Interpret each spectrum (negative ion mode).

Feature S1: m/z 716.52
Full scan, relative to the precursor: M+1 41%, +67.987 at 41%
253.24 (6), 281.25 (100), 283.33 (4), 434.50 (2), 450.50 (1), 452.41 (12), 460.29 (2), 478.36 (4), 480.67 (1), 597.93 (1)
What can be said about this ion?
Best ion formula, uncertain: C39H75NO8P-. RT = 72.3 min CE 35.

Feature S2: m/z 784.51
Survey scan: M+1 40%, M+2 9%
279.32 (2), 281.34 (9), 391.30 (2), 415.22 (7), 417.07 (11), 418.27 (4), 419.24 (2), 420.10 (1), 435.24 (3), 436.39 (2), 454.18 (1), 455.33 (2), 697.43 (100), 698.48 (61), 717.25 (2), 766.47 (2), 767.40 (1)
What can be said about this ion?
Best ion formula, uncertain: C42H75NO10P-. This scan alone may not settle the call. Estimated probability 0.73. RT = 72.3 min CE 35.

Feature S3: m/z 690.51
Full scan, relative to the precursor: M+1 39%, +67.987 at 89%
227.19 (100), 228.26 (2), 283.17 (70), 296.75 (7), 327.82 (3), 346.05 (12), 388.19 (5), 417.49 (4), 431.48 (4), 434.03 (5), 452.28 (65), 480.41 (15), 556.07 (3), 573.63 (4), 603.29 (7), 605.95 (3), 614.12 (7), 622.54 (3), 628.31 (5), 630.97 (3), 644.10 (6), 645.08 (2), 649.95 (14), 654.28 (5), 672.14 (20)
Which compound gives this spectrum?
A weak lead: PE 32:0, C37H74NO8P, [M-H]-. Estimated probability 0.52. RT = 72.4 min CE 35.

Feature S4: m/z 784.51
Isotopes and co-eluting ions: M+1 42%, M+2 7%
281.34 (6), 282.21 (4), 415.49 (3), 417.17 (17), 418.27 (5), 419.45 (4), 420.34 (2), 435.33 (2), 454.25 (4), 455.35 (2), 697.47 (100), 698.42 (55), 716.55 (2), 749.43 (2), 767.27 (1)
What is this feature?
Best ion formula, uncertain: C42H75NO10P-. RT = 72.4 min CE 35.

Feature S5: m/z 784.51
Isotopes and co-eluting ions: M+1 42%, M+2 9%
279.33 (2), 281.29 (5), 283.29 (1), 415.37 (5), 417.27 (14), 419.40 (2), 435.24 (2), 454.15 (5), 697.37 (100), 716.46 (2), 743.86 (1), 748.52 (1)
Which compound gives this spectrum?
Best ion formula, uncertain: C42H75NO10P-. This scan alone may not settle the call. RT = 72.5 min CE 35.

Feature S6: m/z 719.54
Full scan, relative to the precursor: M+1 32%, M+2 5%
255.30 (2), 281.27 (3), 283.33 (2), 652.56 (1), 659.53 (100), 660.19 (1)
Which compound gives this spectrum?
Best ion formula, uncertain: C38H76N2O8P-. RT = 72.6 min CE 35.

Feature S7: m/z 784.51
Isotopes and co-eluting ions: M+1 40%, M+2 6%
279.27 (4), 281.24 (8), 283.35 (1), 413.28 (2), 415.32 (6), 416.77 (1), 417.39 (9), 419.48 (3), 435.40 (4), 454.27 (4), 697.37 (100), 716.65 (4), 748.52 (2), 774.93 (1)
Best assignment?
Best ion formula, uncertain: C42H75NO10P-. This scan alone may not settle the call. RT = 72.6 min CE 35.

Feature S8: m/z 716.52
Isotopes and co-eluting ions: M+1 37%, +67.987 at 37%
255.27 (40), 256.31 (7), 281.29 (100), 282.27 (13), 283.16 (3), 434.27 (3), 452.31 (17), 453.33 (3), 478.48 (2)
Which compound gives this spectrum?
Best ion formula, uncertain: C39H75NO8P-. This scan alone may not settle the call. RT = 72.6 min CE 35.

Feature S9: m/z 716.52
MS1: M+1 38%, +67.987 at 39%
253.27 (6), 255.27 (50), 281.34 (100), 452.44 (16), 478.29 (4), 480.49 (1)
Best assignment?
Best ion formula, uncertain: C39H75NO8P-. This scan alone may not settle the call. RT = 72.7 min CE 35.

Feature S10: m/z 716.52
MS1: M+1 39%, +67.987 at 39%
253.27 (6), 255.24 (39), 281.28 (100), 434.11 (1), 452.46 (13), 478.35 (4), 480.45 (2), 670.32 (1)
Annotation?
Likely formula C39H76NO8P ([M-H]-, ion C39H75NO8P-). Likely class: Glycerophospholipids. This scan alone may not settle the call. Estimated probability 0.79. RT = 72.7 min CE 35.

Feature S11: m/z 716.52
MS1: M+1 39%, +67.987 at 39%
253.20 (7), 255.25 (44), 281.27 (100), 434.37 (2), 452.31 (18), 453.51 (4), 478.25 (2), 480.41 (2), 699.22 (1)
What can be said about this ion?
Likely formula C39H76NO8P ([M-H]-, ion C39H75NO8P-). This scan alone may not settle the call. Estimated probability 0.79. RT = 72.7 min CE 35.

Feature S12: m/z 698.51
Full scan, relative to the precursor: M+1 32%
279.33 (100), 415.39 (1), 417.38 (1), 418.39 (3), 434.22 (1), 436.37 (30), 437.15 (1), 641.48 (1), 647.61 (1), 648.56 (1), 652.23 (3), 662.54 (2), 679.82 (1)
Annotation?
Best ion formula, uncertain: C39H73NO7P-. Another ion of the same compound would help confirm this. RT = 72.8 min CE 35.

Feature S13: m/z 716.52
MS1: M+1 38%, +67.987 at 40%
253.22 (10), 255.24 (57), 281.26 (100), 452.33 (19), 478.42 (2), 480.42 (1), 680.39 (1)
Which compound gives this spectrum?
Fragment formulas: 452.33 C26H47NO3P-, 253.22 C16H29O2-. Best ion formula, uncertain: C39H75NO8P-. RT = 72.8 min CE 35.

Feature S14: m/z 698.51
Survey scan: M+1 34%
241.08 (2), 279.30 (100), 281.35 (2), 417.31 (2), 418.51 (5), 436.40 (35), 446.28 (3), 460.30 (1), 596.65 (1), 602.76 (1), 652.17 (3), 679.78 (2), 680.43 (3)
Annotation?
Best ion formula, uncertain: C39H73NO7P-. Another ion of the same compound would help confirm this. RT = 72.8 min CE 35.

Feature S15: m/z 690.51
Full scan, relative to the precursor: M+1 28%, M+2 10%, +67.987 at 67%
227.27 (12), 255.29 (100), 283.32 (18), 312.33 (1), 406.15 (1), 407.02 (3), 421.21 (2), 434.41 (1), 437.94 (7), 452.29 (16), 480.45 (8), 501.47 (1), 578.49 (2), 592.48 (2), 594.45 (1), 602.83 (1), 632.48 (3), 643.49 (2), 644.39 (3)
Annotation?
Best ion formula, uncertain: C37H73NO8P-. Estimated probability 0.61. RT = 72.9 min CE 35.

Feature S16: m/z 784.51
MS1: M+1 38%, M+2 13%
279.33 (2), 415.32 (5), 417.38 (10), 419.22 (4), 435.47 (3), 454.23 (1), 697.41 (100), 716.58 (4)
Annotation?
Main product ions: 697.41 C37H62O10P-, 417.38 C28H49O2-, 415.32 C27H43O3-. A weak lead: PE 36:4, C41H74NO8P, [M+HCOO]-. Estimated probability 0.55. RT = 73.3 min CE 35.

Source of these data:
Listed for the study as a whole: food metagenome, blank sample
Acquired on: LTQ-FT (Thermo Fisher Scientific)
Sample metadata: food: Cheeses (processed); organism: food metagenome
Data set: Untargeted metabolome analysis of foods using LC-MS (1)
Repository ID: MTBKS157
